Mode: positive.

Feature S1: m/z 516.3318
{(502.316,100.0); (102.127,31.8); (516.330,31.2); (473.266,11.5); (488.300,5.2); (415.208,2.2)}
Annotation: Fragments with one fitting formula: 102.127 C6H16N+. Formula candidates: C30H46NO6+, score 0.50. RT = 38 s

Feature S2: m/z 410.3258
{(149.059,100.0) <C9H9O2+>; (357.279,80.8) <C24H37O2+>; (410.325,23.6) <C24H44NO4+ (precursor)>; (315.124,22.4); (375.290,8.2) <C24H39O3+>; (332.152,7.2); (339.267,5.9) <C24H35O+>; (195.126,5.0); (215.175,3.5); (393.319,2.8)}
Annotation: [M+NH4]+ of C24H40O4; a weak lead is ChenoDeoxyCholic acid, CC(CCC(=O)O)C1CCC2C3C(O)CC4CC(O)CCC4(C)C3CCC12C or something close to it. Likely class: Steroids and steroid derivatives. RT = 39 s

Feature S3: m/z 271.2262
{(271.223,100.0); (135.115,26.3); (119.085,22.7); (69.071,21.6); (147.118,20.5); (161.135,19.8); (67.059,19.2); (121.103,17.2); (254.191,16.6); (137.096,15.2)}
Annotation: Fragments with one fitting formula: 69.071 C5H9+. RT = 41 s

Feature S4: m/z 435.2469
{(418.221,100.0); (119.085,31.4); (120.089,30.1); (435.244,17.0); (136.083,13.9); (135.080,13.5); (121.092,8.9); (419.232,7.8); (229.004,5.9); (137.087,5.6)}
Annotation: Neutral losses: NH3 to 418.221. Fragments with one fitting formula: 119.085 C9H11+. RT = 42 s

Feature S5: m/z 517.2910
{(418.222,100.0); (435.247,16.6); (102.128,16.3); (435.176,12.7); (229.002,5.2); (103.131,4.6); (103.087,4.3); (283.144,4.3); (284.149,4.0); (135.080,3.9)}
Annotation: Fragments with one fitting formula: 102.128 C6H16N+. Formula candidates: C28H41N2O7+, score 0.10. RT = 42 s

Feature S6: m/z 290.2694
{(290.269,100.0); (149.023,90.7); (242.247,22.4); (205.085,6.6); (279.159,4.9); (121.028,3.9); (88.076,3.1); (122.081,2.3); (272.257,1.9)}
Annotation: The ion is C16H36NO3+. RT = 46 s

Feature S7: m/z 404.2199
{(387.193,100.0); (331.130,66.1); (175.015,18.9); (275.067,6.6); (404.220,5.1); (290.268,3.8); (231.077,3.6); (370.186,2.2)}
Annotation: Likely metal adduct ion. RT = 47 s

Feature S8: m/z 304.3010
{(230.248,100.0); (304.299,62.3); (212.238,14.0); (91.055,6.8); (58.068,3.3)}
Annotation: Ion formula probably C21H38N+. This scan alone may not settle the call. Much of the strong signal is not assigned to this ion. RT = 49 s

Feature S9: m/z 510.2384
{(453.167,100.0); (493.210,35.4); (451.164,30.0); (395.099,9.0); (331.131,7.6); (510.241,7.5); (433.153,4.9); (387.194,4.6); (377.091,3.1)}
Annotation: Neutral losses: NH3 to 493.210, C3H9N to 451.164. RT = 49 s

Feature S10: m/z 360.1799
{(163.075,100.0) <C10H11O2+>; (343.154,17.8) <C20H23O5+>; (105.034,10.6) <C7H5O+>; (360.181,2.7) <C20H26NO5+ (precursor)>}
Annotation: [M+NH4]+ of C20H22O5; a weak lead is Di(propylene glycol) dibenzoate, CC(COCC(C)OC(=O)c1ccccc1)OC(=O)c1ccccc1 or something close to it. RT = 54 s.
Chance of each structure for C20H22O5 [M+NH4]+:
  Di(propylene glycol) dibenzoate, CC(COCC(C)OC(=O)c1ccccc1)OC(=O)c1ccccc1: 0.40
  3-(3-benzoyloxypropoxy)propyl benzoate, O=C(OCCCOCCCOC(=O)c1ccccc1)c1ccccc1: 0.08
  2-(2-benzoyloxypropoxy)propyl benzoate, CC(COC(=O)c1ccccc1)OCC(C)OC(=O)c1ccccc1: 0.04
  2-(1-benzoyloxypropan-2-yloxy)propyl benzoate, CC(COC(=O)c1ccccc1)OC(C)COC(=O)c1ccccc1: 0.03
  none of these: 0.45

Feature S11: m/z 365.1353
{(163.075,100.0) <C10H11O2+ (piece *CC(C)OC(=O)c1ccccc1)>; (365.137,66.4) <C20H22NaO5+ (precursor)>; (343.154,19.6); (360.180,3.0)}
Annotation: [M+Na]+ of C20H22O5, probably Di(propylene glycol) dibenzoate, CC(COCC(C)OC(=O)c1ccccc1)OC(=O)c1ccccc1. This ion alone may not settle the call. RT = 54 s

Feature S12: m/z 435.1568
{(435.158,100.0) <C24H28KO5+ (precursor)>; (423.156,58.6); (365.136,26.9); (381.109,15.9) <C20H22KO5+>; (418.221,4.6); (119.086,4.4) <C9H11+>; (406.167,4.0); (350.101,3.0); (343.159,2.5); (120.089,1.9)}
Annotation: Ion formula probably C24H28KO5+. This ion alone may not settle the call. RT = 55 s

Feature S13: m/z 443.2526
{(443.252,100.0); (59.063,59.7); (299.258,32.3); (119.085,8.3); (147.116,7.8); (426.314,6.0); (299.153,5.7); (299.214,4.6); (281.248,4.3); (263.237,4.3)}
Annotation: Fragments with one fitting formula: 147.116 C11H15+, 119.085 C9H11+. RT = 57 s

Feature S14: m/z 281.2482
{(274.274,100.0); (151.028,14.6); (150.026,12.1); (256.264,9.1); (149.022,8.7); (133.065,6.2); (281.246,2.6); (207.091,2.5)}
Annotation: Ion formula probably C18H33O2+. This ion alone may not settle the call. Much of the strong signal is not assigned to this ion. RT = 59 s

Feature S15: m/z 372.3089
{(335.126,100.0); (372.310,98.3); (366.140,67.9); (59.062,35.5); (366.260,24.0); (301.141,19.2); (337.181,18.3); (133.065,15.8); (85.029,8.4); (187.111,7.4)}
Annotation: Fragments with one fitting formula: 85.029 C4H5O2+. RT = 60 s

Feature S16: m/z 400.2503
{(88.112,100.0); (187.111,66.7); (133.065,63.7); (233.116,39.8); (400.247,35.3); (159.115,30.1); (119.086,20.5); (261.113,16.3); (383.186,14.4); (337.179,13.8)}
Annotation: Fragments with one fitting formula: 119.086 C9H11+, 88.112 C5H14N+. Formula candidates: C24H34NO4+, score 0.43. RT = 62 s

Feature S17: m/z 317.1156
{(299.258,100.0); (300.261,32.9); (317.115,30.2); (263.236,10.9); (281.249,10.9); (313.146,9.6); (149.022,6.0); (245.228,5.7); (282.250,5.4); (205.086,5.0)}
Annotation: Ion formula probably C16H22KO4+. Much of the strong signal is not assigned to this ion. RT = 65 s

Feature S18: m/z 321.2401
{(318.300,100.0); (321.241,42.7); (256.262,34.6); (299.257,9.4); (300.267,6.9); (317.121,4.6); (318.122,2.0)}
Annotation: The ion is C18H34NaO3+. This ion alone may not settle the call. Much of the strong signal is not assigned to this ion. RT = 65 s

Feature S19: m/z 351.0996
{(149.023,100.0) <C8H5O3+>; (313.142,74.8); (351.098,50.4) <C19H20KO4+ (precursor)>; (205.087,30.1) <C12H13O3+>; (318.299,18.3); (321.240,13.9); (319.220,2.7); (330.173,2.6)}
Annotation: [M+K]+ of C19H20O4; a weak lead is Benzyl butyl phthalate, CCCCOC(=O)c1ccccc1C(=O)OCc1ccccc1 or something close to it. This ion alone may not settle the call. RT = 65 s

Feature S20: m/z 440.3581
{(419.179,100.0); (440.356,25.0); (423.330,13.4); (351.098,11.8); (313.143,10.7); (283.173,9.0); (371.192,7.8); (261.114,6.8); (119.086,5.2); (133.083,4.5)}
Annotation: Ion formula probably C22H50NO7+. This spectrum alone may not be enough to confirm it. Much of the strong signal is not assigned to this ion. RT = 66 s

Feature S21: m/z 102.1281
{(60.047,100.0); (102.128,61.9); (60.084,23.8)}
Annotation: Ion formula probably C6H16N+. Much of the strong signal is not assigned to this ion. RT = 67 s

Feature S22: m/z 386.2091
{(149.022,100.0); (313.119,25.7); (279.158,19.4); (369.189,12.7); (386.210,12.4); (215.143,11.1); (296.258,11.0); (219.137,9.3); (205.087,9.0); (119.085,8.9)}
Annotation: Formula candidates: C19H33NO5P+, score 0.47. RT = 67 s

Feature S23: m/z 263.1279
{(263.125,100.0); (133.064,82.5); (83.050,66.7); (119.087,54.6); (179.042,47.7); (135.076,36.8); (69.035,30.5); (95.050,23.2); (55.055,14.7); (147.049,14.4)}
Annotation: The ion is C15H19O4+. RT = 69 s

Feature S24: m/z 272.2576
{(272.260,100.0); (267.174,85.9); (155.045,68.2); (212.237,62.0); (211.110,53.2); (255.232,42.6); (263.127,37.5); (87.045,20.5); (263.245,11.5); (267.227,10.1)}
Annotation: C16H34NO2+; most likely C16H33NO2 as [M+H]+. No structure assigned. Much of the strong signal is not assigned to this ion. RT = 69 s

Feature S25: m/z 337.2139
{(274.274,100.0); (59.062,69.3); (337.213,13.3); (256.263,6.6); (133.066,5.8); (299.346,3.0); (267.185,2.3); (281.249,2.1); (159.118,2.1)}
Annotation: Ion formula probably C18H34KO3+. This ion alone may not settle the call. Much of the strong signal is not assigned to this ion. RT = 70 s

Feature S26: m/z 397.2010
{(397.201,100.0) <C24H29O5+ (precursor)>; (135.080,33.8) <C9H11O+>; (207.101,28.7) <C12H15O3+>; (263.128,28.0) <C15H19O4+>; (119.086,22.4) <C9H11+>; (133.065,16.9) <C9H9O+>; (107.086,6.4) <C8H11+>; (199.110,6.1) <C14H15O+>; (149.095,5.9) <C10H13O+>; (274.274,5.2)}
Annotation: Ion formula probably C24H29O5+. RT = 70 s.
Chance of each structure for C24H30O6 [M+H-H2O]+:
  Dimethyldibenzylidene sorbitol, Cc1ccc(C2OC3COC(c4ccc(C)c(C)c4)OC3C(C(O)CO)O2)cc1C: 0.10
  Cc1cc(C)cc(C2OC3COC(c4cc(C)cc(C)c4)OC3C(C(O)CO)O2)c1: 0.03
  none of these: 0.87

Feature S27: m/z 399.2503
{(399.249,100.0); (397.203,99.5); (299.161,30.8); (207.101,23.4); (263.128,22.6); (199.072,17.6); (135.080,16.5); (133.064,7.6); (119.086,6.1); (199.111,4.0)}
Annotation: Ion formula probably C18H40O7P+. This scan alone may not settle the call. RT = 70 s

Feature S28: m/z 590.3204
{(590.323,100.0) <C30H50NNaO7P+ (precursor)>; (385.273,97.0); (526.292,67.5); (576.411,38.7); (531.247,28.5) <C27H41NaO7P+>; (478.323,16.2); (448.344,12.4) <C27H46NO4+>; (559.386,11.9); (146.981,8.0) <C2H5NaO4P+>; (407.259,7.5)}
Annotation: Probably LPC 22:6, C30H50NO7P, as [M+Na]+. RT = 71 s

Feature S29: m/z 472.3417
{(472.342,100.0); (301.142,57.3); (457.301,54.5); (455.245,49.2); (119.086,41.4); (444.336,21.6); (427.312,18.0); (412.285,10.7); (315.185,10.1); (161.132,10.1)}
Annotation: Ion formula probably C22H51NO7P+. May be an in-source fragment. RT = 73 s

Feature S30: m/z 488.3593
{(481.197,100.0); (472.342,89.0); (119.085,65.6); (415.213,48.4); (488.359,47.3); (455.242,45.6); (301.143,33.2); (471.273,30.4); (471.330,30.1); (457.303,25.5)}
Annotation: Ion formula probably C26H50NO7+. This spectrum alone may not be enough to confirm it. RT = 73 s

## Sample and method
This injection: method: QTOF positive mode; run type: pooled QC
Dataset: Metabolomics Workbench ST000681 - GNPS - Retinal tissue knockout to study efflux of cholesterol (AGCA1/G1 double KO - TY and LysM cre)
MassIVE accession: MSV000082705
